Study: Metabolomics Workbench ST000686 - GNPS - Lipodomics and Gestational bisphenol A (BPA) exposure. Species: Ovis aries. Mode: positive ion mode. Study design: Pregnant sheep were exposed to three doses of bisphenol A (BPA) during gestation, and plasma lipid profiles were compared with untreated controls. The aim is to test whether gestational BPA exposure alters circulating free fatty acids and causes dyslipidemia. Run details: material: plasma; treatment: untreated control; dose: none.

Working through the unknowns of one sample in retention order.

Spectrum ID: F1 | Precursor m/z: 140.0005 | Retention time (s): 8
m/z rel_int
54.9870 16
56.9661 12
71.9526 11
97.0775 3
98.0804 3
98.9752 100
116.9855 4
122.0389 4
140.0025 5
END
Likely inorganic or metal-containing ion. Confidence 0.80.

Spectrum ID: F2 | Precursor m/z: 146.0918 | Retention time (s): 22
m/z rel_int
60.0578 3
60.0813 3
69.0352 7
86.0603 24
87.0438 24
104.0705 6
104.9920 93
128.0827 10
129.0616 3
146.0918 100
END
Ion C5H12N3O2+, likely [M+H]+ of C5H11N3O2; structure open.

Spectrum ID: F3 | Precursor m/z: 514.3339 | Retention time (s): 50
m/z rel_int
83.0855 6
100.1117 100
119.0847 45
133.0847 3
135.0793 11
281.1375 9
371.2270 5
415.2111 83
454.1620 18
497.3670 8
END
By mass alone: 100.1117 C6H14N+, 83.0855 C6H11+. Ranked ion formulas (unconfirmed): C27H49NO6P+ 0.11. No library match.

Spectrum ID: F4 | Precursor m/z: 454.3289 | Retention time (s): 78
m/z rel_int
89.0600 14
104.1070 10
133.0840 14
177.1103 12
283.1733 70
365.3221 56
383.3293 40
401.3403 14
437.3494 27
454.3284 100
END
By mass alone: 104.1070 C5H14NO+, 89.0600 C4H9O2+. No confident formula. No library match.

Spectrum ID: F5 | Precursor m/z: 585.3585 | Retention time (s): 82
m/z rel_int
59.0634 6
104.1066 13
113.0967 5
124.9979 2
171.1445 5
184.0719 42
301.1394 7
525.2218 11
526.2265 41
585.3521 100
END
By mass alone: 113.0967 C7H13O+, 104.1066 C5H14NO+. No confident formula. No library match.

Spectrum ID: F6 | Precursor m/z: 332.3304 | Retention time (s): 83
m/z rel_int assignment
58.0686 2
91.0544 4 C7H7+
115.0538 2
117.0686 5 C9H9+
119.0857 43 C9H11+
149.0590 11
197.1196 2
212.2363 12 C14H30N+
240.2675 3 C16H34N+ (C7H8 lost)
332.3305 100 C23H42N+ (precursor)
END
Tentatively dodecyl-[(4-ethylphenyl)methyl]-dimethylazanium, CCCCCCCCCCCC[N+](C)(C)Cc1ccc(CC)cc1 or a related isomer (C23H42N, [M]+). Likely class: Benzene and substituted derivatives. Confidence 0.70.
Structure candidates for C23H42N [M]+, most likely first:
  dodecyl-[(4-ethylphenyl)methyl]-dimethylazanium, CCCCCCCCCCCC[N+](C)(C)Cc1ccc(CC)cc1 (70%)
  something else (30%)

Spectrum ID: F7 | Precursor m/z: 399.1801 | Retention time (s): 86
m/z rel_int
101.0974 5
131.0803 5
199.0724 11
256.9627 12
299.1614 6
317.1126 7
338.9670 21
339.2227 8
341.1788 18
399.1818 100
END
By mass alone: 131.0803 C5H11N2O2+. No confident formula. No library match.

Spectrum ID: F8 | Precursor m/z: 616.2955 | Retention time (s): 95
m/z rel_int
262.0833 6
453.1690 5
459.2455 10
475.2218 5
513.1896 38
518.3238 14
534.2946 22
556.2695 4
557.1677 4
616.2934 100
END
Losses from the precursor: C2H4O2 to 556.2695. Ranked ion formulas (unconfirmed): C33H46NO8S+ 0.14. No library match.

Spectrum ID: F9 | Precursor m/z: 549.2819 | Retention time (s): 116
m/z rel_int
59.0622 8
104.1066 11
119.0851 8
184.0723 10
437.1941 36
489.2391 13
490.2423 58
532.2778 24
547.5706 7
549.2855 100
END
By mass alone: 119.0851 C9H11+, 104.1066 C5H14NO+. No confident formula. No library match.

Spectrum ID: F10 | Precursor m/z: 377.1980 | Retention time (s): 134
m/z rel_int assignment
89.0604 18 C4H9O2+
133.0855 24 C6H13O3+
147.0200 7
195.1223 100 C8H19O5+
256.9636 19
295.1935 86 C14H31O4S+ (C2H3NaO2 lost)
313.2056 24
317.1878 7
321.0293 16
377.1982 100 C16H34NaO6S+ (precursor)
END
Ion formula probably C16H34NaO6S+. This spectrum alone may not be enough to confirm it. Confidence 0.59.
Structure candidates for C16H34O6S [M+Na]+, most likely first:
  2-(2-dodecoxyethoxy)ethyl hydrogen sulfate, CCCCCCCCCCCCOCCOCCOS(=O)(=O)O (25%)
  something else (75%)

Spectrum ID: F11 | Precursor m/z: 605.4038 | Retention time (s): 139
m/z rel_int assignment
146.9818 1
301.1400 1 C13H26KO5+
301.2118 1
327.2272 5 C17H36KO3+
342.3108 2
488.2831 3
547.3571 10 C27H56KO8+ (C3H6O lost)
555.3174 1
589.4223 5
605.4039 100 C30H62KO9+ (precursor)
END
Ion C30H62KO9+, likely [M+K]+ of C30H62O9; structure open. This ion alone may not settle the call. Confidence 0.75.

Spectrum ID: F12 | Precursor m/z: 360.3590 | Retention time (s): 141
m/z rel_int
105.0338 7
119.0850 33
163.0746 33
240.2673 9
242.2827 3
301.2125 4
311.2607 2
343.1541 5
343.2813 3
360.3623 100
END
By mass alone: 119.0850 C9H11+. No confident formula. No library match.

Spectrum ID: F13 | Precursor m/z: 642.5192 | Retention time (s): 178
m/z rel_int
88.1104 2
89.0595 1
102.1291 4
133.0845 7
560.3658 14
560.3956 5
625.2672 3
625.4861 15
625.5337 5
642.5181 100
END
Tentatively CCCCCCCCCCCCCCCOCCOCCOCCOCCOCCOCCOCCOCCOCCO or a related isomer (C33H68O10, [M+NH4]+).

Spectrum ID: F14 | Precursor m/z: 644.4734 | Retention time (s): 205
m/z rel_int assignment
177.0901 20 C11H13O2+
221.1743 3 C11H25O4+
459.2625 5
459.2910 2 C24H43O8+
469.2017 3
540.2883 2
563.2233 5
627.4382 2
627.4745 2
644.4763 100 C35H66NO9+ (precursor)
END
Ion formula probably C35H66NO9+. Confidence 0.51.

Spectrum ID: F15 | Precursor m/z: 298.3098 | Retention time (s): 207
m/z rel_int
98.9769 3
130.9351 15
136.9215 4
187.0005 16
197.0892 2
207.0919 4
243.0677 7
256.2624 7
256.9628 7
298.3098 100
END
Losses from the precursor: C3H6 to 256.2624. No confident formula. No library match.

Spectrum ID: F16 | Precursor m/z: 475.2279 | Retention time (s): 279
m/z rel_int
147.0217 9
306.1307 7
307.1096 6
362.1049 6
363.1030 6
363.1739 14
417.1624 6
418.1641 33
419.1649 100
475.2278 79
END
Losses from the precursor: C4H8 to 419.1649. Ranked ion formulas (unconfirmed): C25H35N2O5S+ 0.14. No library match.

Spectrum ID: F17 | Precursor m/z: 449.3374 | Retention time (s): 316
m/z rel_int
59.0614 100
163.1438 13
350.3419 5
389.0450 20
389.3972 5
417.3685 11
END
By mass alone: 59.0614 C2H7N2+. Ranked ion formulas (unconfirmed): C26H45N2O4+ 0.18. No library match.

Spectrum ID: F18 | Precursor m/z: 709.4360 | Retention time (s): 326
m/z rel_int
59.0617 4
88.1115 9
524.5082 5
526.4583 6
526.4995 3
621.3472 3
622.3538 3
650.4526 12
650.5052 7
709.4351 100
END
By mass alone: 88.1115 C5H14N+. No confident formula. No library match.

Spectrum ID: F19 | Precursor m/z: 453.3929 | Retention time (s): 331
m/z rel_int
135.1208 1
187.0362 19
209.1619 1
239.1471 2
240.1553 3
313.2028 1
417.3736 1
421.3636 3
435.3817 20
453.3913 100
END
Losses from the precursor: H2O to 435.3817, CH4O to 421.3636. No confident formula. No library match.

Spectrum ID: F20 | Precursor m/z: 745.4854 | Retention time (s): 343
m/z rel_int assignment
163.1098 4
184.0730 16
185.0750 3
219.1742 76 C15H23O+
562.5115 4
728.4547 15
728.4713 4
745.4905 100 C44H65N4O6+ (precursor)
END
[M+NH4]+ of C44H61N3O6; best candidate, uncertain: CC(C)(C)c1cc(Cn2c(=O)n(Cc3cc(C(C)(C)C)c(O)c(C(C)(C)C)c3)c(=O)n(Cc3cc(C(C)(C)C)c(O)c(C(C)(C)C)c3)c2=O)ccc1O. Likely class: Benzene and substituted derivatives. Confidence 0.64.
Structure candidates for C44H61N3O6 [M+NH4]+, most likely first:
  CC(C)(C)c1cc(Cn2c(=O)n(Cc3cc(C(C)(C)C)c(O)c(C(C)(C)C)c3)c(=O)n(Cc3cc(C(C)(C)C)c(O)c(C(C)(C)C)c3)c2=O)ccc1O (64%)
  something else (36%)

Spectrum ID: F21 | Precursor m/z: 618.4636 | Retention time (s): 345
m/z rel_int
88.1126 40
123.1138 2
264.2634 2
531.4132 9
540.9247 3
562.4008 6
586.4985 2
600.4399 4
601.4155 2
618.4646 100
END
Losses from the precursor: C4H8 to 562.4008. By mass alone: 88.1126 C5H14N+. No confident formula. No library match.

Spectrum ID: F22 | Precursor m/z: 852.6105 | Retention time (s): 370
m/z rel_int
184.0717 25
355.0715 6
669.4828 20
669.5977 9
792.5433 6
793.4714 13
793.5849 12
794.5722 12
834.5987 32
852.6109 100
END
Losses from the precursor: H2O to 834.5987. No confident formula. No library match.

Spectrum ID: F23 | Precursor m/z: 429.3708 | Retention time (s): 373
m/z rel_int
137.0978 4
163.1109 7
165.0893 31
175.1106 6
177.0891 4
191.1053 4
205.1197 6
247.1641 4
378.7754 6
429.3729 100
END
Composition C29H49O2+; not identified further. A better scan would help confirm this.

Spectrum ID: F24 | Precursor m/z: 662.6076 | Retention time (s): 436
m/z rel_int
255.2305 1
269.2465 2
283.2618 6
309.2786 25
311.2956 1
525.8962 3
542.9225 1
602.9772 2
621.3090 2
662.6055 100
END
Ranked ion formulas (unconfirmed): C42H80NO4+ 0.43. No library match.

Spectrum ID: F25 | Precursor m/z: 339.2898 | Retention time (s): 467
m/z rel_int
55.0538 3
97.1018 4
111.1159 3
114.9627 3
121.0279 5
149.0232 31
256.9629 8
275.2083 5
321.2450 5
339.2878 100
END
Ion formula probably C21H39O3+.

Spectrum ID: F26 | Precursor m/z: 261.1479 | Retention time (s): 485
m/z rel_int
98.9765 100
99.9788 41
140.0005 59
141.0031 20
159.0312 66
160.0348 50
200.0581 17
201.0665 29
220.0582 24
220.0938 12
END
Ion formula probably C16H21O3+. Possibly formed in the source.

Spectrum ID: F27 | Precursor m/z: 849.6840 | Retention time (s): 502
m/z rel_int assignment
666.6179 11
790.6111 21 C45H86NNaO6P+ (C3H9N lost)
834.6807 2
849.6849 100 C48H95N2NaO6P+ (precursor)
END
Probably SM 43:2;O2, C48H95N2O6P, as [M+Na]+. Confidence 0.82.

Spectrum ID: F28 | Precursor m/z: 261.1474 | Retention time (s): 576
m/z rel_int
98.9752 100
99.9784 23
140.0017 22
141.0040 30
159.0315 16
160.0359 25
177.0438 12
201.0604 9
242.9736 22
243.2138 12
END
Ion formula probably C16H21O3+. This spectrum alone may not be enough to confirm it.

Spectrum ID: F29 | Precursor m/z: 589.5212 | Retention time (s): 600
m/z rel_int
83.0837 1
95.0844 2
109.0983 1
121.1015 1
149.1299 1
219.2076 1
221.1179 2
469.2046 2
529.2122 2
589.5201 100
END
Ion formula probably C38H69O4+.

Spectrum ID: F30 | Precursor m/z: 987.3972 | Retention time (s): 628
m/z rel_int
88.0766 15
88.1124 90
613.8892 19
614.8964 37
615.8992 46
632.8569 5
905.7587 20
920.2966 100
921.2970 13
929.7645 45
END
By mass alone: 88.1124 C5H14N+, 88.0766 C4H10NO+. No confident formula. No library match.

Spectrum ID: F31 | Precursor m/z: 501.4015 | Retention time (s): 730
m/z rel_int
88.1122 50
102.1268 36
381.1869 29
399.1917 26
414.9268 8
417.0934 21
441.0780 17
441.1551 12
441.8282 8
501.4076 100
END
By mass alone: 102.1268 C6H16N+, 88.1122 C5H14N+. No confident formula. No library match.
